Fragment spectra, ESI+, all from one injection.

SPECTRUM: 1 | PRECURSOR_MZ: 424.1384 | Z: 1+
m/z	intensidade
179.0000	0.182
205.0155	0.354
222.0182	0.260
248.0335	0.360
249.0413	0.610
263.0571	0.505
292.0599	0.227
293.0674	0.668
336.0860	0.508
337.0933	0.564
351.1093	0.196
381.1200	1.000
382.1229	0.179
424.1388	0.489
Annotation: Candidate ion formulas, none certain: C15H26N3O9S+, score 0.23. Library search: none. Retention time: 2.0 min.

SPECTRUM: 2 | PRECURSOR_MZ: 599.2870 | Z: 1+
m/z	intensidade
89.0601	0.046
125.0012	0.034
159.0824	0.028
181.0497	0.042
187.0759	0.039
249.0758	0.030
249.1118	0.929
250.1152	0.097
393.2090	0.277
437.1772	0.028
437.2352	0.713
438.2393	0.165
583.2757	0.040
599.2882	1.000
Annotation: Ion C24H48NaO15+, likely [M+Na]+ of C24H48O15; structure open. Likely class: Organooxygen compounds. Another ion of the same compound would help confirm this. Estimated probability 0.85. Retention time: 2.1 min.
Peak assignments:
- 89.0601 = C4H9O2+
- 181.0497 = C9H9O4+
- 187.0759 = C12H11O2+
- 249.1118 = C14H17O4+
- 393.2090 = C16H34NaO9+
- 437.2352 = C18H38NaO10+
- 599.2882 = precursor

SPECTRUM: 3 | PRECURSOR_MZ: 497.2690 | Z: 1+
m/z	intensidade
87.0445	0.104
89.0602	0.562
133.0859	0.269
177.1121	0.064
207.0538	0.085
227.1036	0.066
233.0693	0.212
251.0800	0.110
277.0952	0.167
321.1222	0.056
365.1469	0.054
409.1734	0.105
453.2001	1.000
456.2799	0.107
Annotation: Low-mass fragments fit 89.0602 C4H9O2+, 87.0445 C4H7O2+. Possible markers: 89.0602 (polyethylene glycol unit). No formula scored well. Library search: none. Retention time: 2.1 min.

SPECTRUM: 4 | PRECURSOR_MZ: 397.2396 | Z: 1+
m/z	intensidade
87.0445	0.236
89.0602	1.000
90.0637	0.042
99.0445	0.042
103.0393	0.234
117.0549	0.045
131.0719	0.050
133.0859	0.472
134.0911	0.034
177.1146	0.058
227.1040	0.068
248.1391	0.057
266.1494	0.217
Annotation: Low-mass fragments fit 103.0393 C4H7O3+, 89.0602 C4H9O2+, 87.0445 C4H7O2+. Possible markers: 89.0602 (polyethylene glycol unit). No formula scored well. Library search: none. Retention time: 2.1 min.

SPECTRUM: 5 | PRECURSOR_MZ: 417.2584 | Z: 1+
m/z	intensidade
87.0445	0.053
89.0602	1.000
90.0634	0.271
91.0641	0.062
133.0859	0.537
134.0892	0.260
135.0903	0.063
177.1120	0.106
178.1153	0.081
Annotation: Low-mass fragments fit 89.0602 C4H9O2+, 87.0445 C4H7O2+. Possible markers: 89.0602 (polyethylene glycol unit). Candidate ion formulas, none certain: C20H37N2O7+, score 0.14. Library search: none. Retention time: 2.2 min.

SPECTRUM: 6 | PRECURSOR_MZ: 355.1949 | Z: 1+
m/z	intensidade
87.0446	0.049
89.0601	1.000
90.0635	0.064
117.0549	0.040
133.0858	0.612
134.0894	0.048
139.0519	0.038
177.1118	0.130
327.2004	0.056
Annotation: Ion C15H31O9+, likely [M+H]+ of C15H30O9; structure open. A better scan would help confirm this. Estimated probability 0.87. Retention time: 2.2 min.
Peak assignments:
- 87.0446 = C4H7O2+
- 89.0601 = C4H9O2+
- 117.0549 = C5H9O3+
- 327.2004 = C14H31O8+ (loss of CO)

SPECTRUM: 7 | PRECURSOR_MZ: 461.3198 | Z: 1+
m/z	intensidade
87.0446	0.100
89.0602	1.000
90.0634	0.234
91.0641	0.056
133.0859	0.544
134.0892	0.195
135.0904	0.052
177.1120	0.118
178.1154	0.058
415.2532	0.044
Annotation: Low-mass fragments fit 89.0602 C4H9O2+, 87.0446 C4H7O2+. Possible markers: 89.0602 (polyethylene glycol unit). No formula scored well. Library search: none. Retention time: 2.2 min.

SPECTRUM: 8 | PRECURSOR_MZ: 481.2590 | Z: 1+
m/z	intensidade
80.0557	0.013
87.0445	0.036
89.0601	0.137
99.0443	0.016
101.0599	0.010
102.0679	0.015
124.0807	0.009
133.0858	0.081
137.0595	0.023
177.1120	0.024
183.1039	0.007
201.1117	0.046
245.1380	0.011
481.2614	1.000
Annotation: Tentatively decaethylene glycol, OCCOCCOCCOCCOCCOCCOCCOCCOCCOCCO (C20H42O11, [M+Na]+). Estimated probability 0.58. Retention time: 3.1 min.
Ranked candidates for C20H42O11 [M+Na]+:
- decaethylene glycol, OCCOCCOCCOCCOCCOCCOCCOCCOCCOCCO 0.58
- other 0.42
Peak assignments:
- 87.0445 = C4H7O2+
- 89.0601 = C4H9O2+
- 99.0443 = C5H7O2+
- 101.0599 = C5H9O2+
- 137.0595 = C8H9O2+
- 201.1117 = C10H17O4+
- 245.1380 = C12H21O5+
- 481.2614 = precursor

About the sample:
Listed for the study as a whole: Homo sapiens, environmental samples
Acquired on: Orbitrap (Q-Exactive)
Preparation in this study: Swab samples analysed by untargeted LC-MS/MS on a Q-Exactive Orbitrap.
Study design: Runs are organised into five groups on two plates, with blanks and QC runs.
Material: swab
Repository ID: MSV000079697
